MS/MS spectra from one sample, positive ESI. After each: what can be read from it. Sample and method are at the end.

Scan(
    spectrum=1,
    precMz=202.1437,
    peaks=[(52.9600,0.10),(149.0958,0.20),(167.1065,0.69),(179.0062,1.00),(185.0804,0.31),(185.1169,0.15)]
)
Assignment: C10H20NO3+; most likely C10H16O3 as [M+NH4]+. No structure assigned. The spectrum may be mixed. Retention 964 s. Energy setting: 30.

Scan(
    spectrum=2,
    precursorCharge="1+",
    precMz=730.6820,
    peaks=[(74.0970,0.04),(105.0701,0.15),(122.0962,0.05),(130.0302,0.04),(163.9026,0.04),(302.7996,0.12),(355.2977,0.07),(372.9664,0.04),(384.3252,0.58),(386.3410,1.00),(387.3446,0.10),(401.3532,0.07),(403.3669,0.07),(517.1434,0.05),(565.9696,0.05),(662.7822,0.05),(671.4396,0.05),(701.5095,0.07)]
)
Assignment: Tentative formulas, best first: C44H93NO4P+ 0.37. Retention 964 s. Energy setting: 30.

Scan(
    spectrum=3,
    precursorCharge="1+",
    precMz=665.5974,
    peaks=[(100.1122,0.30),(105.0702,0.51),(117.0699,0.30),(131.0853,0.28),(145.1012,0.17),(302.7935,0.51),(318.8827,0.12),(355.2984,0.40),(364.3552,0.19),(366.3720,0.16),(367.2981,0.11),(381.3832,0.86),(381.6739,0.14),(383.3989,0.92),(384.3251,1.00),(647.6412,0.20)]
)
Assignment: No confident match or formula. Retention 964 s. Energy setting: 30.

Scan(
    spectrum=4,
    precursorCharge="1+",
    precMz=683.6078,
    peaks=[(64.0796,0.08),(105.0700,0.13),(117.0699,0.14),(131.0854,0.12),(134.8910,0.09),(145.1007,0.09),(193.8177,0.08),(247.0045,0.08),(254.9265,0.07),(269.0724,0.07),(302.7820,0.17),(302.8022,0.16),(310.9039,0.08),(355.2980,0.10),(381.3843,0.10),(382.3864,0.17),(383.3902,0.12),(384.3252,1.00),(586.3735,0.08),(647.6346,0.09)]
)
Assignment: Tentative formulas, best first: C42H84O4P+ 0.08. Retention 965 s. Energy setting: 30.

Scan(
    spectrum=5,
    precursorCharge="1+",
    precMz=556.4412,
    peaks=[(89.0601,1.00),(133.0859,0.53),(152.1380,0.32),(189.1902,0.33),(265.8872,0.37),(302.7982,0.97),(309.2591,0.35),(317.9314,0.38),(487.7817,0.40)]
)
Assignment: [M+NH4]+ of C28H58O9; a weak lead is Octaethylene glycol monododecyl ether, CCCCCCCCCCCCOCCOCCOCCOCCOCCOCCOCCOCCO or something close to it. Much of the strong signal is not assigned to this ion. Retention 967 s. Energy setting: 30.

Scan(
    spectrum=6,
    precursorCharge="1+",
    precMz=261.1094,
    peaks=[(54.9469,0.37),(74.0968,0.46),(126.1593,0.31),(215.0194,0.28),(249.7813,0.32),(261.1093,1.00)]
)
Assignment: Composition C13H18NaO4+; not identified further. Another ion of the same compound would help confirm this. Much of the strong signal is not assigned to this ion. Retention 967 s. Energy setting: 30.

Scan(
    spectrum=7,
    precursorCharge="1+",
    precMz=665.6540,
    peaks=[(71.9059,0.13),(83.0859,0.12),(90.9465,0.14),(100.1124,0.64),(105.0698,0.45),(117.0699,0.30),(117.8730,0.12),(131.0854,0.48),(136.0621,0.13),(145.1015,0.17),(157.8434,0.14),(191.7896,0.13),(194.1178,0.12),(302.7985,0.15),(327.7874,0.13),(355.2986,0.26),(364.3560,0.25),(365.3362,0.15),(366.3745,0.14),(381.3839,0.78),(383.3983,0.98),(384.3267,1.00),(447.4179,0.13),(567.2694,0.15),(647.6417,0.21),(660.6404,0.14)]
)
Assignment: Ion formula probably C42H85N2O3+. The call may need more than this one scan. The spectrum may be mixed. Retention 968 s. Energy setting: 30.

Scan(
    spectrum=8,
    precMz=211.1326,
    peaks=[(62.0433,0.13),(105.0032,0.13),(105.0335,0.30,"C7H5O+"),(111.0439,0.10,"C6H7O2+"),(123.0804,0.35,"C8H11O+"),(128.0192,0.51),(140.9194,0.09),(147.0499,0.17),(149.0595,1.00,"C9H9O2+"),(151.0750,0.25,"C9H11O2+"),(153.0907,0.23,"C9H13O2+"),(159.8698,0.10),(193.1222,0.13,"C12H17O2+"),(199.8512,0.10),(211.1328,0.56,"precursor")]
)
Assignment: C12H19O3+; most likely C12H18O3 as [M+H]+. No structure assigned. Confidence 0.79. Retention 968 s. Energy setting: 30.

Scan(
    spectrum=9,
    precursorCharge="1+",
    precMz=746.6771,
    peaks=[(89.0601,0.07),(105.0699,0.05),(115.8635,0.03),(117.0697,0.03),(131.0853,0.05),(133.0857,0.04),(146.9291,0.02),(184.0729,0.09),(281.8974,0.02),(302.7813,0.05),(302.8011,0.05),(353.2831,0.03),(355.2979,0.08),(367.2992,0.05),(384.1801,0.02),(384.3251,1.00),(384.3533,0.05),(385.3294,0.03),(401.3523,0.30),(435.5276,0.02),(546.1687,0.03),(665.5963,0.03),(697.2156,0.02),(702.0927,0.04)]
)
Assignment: No annotation. Retention 969 s. Energy setting: 30.

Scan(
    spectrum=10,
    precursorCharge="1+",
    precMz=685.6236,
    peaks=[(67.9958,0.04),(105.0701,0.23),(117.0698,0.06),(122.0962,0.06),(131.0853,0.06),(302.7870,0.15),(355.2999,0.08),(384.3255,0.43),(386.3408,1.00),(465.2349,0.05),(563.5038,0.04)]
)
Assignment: Unassigned. Retention 969 s. Energy setting: 30.

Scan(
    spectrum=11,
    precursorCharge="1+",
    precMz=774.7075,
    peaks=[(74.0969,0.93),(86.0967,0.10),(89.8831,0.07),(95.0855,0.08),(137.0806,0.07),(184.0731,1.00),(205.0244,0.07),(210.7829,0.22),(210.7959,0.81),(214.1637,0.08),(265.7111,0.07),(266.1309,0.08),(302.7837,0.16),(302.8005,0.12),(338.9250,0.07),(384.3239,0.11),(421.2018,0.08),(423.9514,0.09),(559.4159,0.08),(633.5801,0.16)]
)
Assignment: No annotation. The spectrum may be mixed. Retention 970 s. Energy setting: 30.

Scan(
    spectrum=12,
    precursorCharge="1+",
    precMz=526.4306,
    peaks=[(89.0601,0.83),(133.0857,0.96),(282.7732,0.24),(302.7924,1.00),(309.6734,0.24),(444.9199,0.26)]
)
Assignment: Not annotated. Retention 970 s. Energy setting: 30.

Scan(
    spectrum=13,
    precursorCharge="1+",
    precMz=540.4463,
    peaks=[(89.0600,0.93),(133.0858,1.00),(167.0194,0.38,"C4H7O7+"),(302.7840,0.51),(384.7803,0.41),(491.5851,0.41)]
)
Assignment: Ion formula probably C28H62NO8+. Confidence 0.55. Retention 970 s. Energy setting: 30.
Ranked candidates for C28H58O8 [M+NH4]+: 0.31 CCCCCCCCCCCCCCOCCOCCOCCOCCOCCOCCOCCO; 0.69 none of these

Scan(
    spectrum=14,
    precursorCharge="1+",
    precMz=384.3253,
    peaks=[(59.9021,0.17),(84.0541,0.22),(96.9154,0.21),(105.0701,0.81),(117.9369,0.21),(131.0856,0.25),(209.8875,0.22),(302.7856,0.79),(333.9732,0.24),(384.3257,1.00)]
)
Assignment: Ion formula probably C26H42NO+. A better scan would help confirm this. Much of the strong signal is not assigned to this ion. Retention 971 s. Energy setting: 30.

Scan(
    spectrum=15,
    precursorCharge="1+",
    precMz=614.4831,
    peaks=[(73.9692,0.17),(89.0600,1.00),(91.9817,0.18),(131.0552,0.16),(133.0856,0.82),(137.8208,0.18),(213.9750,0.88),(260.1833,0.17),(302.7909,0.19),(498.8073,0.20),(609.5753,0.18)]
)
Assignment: Ion formula probably C31H68NO10+. Retention 971 s. Energy setting: 30.

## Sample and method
Instrument: Thermo Q Exactive HF-X Orbitrap
Study design: Hep3B liver cells expressing wild type or I148M mutant PNPLA3 were grown with or without oleic acid to study effects on the cellular lipidome. The design crosses genotype with oleic acid supplementation, with three biological replicates and technical injections each.
Run type: pooled QC
Method: data-dependent MS2, positive mode
This injection: material: Hep3B Cells; chromatography: Reversed phase; Thermo Accucore C30 (150 x 2.1mm,2.6um)
Dataset: Hep3B PNPLA3 wild type and PNPLA3(I148M) lipidomics
